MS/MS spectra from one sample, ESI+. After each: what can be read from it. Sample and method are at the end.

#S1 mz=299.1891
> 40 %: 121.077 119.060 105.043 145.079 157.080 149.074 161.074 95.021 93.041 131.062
No confident match or formula. RT 2.7 min.

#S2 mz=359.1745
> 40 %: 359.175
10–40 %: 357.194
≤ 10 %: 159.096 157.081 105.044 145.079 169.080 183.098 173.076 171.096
Unknown. RT 2.9 min.

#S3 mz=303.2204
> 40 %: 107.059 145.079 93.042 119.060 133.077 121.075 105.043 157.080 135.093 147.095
Unknown. RT 1.9 min.

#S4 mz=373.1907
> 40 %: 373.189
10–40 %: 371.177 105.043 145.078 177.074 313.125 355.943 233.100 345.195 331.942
Losses from the precursor: CO to 345.195. RT 1.6 min.

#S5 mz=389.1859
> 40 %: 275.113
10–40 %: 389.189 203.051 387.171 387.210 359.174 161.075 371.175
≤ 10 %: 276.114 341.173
Ion formula probably C24H25N2O3+. This scan alone may not settle the call. Some main peaks are unassigned, so the spectrum may be mixed. RT 2.4 min.

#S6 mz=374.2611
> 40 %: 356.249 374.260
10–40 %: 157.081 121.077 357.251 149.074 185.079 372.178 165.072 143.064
Losses from the precursor: H2O to 356.249. RT 2.2 min.

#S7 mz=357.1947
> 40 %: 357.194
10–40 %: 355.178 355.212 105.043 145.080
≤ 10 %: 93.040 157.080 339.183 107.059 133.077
Losses from the precursor: H2O to 339.183. RT 2.8 min.

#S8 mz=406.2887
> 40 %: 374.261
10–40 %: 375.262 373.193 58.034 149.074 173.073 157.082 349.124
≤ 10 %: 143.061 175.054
Losses from the precursor: CH4O to 374.261. Low-mass fragments fit 143.061 C9H7N2+. RT 2.5 min.

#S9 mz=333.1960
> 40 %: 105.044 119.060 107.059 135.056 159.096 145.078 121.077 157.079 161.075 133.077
Low-mass fragments fit 119.060 C7H7N2+. RT 2.8 min.

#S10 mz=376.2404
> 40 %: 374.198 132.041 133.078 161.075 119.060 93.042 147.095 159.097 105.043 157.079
Low-mass fragments fit 119.060 C7H7N2+. RT 2.8 min.

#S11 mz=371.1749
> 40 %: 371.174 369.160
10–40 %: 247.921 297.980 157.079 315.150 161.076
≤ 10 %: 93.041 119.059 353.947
Unassigned. RT 1.7 min.

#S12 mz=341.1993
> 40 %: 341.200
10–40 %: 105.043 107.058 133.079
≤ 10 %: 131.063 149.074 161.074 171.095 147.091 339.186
Low-mass fragments fit 147.091 C9H11N2+. RT 3.0 min.

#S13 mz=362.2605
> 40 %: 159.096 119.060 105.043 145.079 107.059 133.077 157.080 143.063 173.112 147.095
Low-mass fragments fit 119.060 C7H7N2+. RT 2.7 min.

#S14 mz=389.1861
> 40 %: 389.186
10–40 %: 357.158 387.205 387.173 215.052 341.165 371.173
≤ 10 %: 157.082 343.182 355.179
Losses from the precursor: CH4O to 357.158. RT 2.8 min.

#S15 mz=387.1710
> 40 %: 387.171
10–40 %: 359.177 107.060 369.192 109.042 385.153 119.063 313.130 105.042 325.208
Ion formula probably C24H23N2O3+. RT 1.6 min.

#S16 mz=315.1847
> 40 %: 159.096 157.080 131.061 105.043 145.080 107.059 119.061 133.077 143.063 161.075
Low-mass fragments fit 119.061 C7H7N2+. RT 2.9 min.

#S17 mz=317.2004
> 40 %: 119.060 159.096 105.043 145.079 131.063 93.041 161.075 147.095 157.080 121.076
Low-mass fragments fit 119.060 C7H7N2+. RT 2.3 min.

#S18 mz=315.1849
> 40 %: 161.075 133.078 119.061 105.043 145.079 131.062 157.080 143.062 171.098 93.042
Low-mass fragments fit 119.061 C7H7N2+. RT 1.6 min.

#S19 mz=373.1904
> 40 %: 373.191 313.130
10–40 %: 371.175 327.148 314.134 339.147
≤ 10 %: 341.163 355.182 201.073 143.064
Losses from the precursor: CH4O to 341.163, C2H6O to 327.148. RT 2.8 min.

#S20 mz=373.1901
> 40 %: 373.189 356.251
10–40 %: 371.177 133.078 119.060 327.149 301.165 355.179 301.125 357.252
Losses from the precursor: H2O to 355.179, C2H6O to 327.149. Low-mass fragments fit 119.060 C7H7N2+. RT 2.2 min.

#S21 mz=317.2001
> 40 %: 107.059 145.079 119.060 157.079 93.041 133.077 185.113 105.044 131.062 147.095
Low-mass fragments fit 119.060 C7H7N2+. RT 1.9 min.

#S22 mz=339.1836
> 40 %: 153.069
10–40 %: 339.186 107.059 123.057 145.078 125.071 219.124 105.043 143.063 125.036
Low-mass fragments fit 125.071 C6H9N2O+. RT 1.5 min.

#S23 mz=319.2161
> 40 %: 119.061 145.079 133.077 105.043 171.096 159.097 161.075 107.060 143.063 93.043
Low-mass fragments fit 119.061 C7H7N2+, 107.060 C6H7N2+. RT 2.0 min.

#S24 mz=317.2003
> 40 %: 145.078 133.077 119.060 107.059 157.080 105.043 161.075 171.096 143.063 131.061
Low-mass fragments fit 119.060 C7H7N2+. RT 2.8 min.

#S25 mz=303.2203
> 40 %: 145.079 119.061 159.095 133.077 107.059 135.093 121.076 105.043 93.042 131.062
Low-mass fragments fit 119.061 C7H7N2+. RT 2.9 min.

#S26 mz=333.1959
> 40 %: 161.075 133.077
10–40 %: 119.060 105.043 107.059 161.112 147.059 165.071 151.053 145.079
Low-mass fragments fit 119.060 C7H7N2+. RT 1.5 min.

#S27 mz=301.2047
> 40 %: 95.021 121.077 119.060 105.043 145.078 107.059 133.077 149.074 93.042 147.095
No annotation. RT 2.9 min.

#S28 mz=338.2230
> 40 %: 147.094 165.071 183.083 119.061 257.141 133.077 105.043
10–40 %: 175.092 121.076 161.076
Low-mass fragments fit 119.061 C7H7N2+. RT 2.5 min.

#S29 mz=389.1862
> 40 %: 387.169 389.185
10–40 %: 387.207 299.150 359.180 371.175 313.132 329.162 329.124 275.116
Ion formula probably C24H25N2O3+. This scan alone may not settle the call. RT 1.6 min.

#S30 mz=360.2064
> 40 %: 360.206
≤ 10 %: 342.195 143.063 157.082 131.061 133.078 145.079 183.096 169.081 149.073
Losses from the precursor: H2O to 342.195. RT 2.5 min.

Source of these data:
Organism: Sarcophyton glaucum
Acquired on: maXis
Sample metadata: latitude and longitude as deposited: 7.08 N, 134.26 E; strain: S. glaucum clade D; material: soft coral crude extract; setting: Turtle Cove; extract: dichloromethane-methanol (1:1); method: C18 reverse phase, ESI positive, maXis
Title: Sarcophyton coral samples from Palau
Accession: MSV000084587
